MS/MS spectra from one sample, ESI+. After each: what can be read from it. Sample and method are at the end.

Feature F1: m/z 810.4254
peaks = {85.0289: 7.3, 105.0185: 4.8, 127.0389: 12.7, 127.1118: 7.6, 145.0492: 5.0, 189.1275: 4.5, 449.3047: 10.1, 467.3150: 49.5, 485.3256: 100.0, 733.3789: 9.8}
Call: Ion C41H64NO15+, likely [M+NH4]+ of C41H60O15; structure open. Likely class: Steroids and steroid derivatives. Estimated probability 0.86. tR 6.7 min.
Fragment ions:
m/z 733.3789 C39H57O13+ loss of C2H7NO2
m/z 485.3256 C30H45O5+
m/z 467.3150 C30H43O4+
m/z 449.3047 C30H41O3+
m/z 189.1275 C13H17O+
m/z 145.0492 C6H9O4+
m/z 127.1118 C8H15O+
m/z 127.0389 C6H7O3+
m/z 105.0185 C3H5O4+
m/z 85.0289 C4H5O2+

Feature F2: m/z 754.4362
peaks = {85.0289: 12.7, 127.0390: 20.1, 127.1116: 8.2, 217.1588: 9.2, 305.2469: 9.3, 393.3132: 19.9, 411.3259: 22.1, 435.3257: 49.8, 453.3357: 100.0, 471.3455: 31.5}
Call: Ion C39H64NO13+, likely [M+NH4]+ of C39H60O13; structure open. Estimated probability 0.80. tR 6.8 min.
Fragment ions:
m/z 471.3455 C30H47O4+
m/z 453.3357 C30H45O3+
m/z 435.3257 C30H43O2+
m/z 411.3259 C28H43O2+
m/z 305.2469 C20H33O2+
m/z 217.1588 C15H21O+
m/z 127.1116 C8H15O+
m/z 127.0390 C6H7O3+
m/z 85.0289 C4H5O2+

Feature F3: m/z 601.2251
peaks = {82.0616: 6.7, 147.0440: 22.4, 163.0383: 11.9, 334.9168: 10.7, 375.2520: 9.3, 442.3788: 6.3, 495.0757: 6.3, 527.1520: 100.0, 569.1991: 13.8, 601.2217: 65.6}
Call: Mass differences fit CH4O to 569.1991. Tentative formulas, best first: C29H38NaO12+, score 0.14. tR 6.8 min.

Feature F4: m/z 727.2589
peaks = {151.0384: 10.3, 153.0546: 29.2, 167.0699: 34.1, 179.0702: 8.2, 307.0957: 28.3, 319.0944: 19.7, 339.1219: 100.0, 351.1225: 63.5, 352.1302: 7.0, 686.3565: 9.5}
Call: Tentative formulas, best first: C30H48O18P+, score 0.16. tR 6.8 min.

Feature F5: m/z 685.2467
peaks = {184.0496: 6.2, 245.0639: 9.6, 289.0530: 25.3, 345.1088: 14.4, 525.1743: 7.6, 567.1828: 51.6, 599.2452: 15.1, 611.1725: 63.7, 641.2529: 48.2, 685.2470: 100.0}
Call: Ion formula probably C33H42NaO14+. Estimated probability 0.77. tR 6.9 min.
Fragment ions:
m/z 685.2470 precursor
m/z 611.1725 C29H32NaO13+ loss of C4H10O
m/z 599.2452 C30H40NaO11+ loss of C3H2O3
m/z 567.1828 C28H32NaO11+
m/z 345.1088 C20H18NaO4+
m/z 289.0530 C9H14NaO9+
m/z 245.0639 C8H14NaO7+

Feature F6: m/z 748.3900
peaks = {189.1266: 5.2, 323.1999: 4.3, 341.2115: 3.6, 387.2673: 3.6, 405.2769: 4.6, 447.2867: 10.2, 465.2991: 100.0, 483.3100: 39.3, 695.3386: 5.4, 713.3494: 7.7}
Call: Ion formula probably C39H58NO13+. Estimated probability 0.69. tR 6.9 min.
Fragment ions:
m/z 483.3100 C30H43O5+
m/z 465.2991 C30H41O4+
m/z 323.1999 C22H27O2+

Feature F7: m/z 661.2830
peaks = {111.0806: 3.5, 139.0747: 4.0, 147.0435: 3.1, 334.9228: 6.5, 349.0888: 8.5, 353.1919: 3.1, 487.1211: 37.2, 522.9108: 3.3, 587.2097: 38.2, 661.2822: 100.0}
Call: Low-mass fragments fit 111.0806 C7H11O+. Tentative formulas, best first: C29H45N2O15+, score 0.13. tR 6.9 min.

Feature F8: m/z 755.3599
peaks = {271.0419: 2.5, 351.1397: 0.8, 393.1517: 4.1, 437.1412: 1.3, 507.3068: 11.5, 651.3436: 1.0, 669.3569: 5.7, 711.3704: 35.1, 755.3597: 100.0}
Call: Ion C39H56NaO13+, likely [M+Na]+ of C39H56O13; structure open. Estimated probability 0.79. tR 6.9 min.
Structure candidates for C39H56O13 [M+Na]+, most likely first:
CC(C)=CC1CC(C)(O)C2C(CC3(C)C4CC=C5C(CC(OC6OC(COC(=O)CC(=O)O)C(O)C(O)C6O)C(=O)C5(C)C)C4(C)C(=O)CC23C)O1 (in silico) 0.12
none of these 0.88
Fragment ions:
m/z 755.3597 precursor
m/z 711.3704 C38H56NaO11+ loss of CO2
m/z 507.3068 C30H44NaO5+
m/z 393.1517 C18H26NaO8+
m/z 271.0419 C9H12NaO8+

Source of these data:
Species: Veronicastrum virginicum
Instrument: Orbitrap Fusion
Setting: botanical garden, adult live plants
Material: stem
Dataset: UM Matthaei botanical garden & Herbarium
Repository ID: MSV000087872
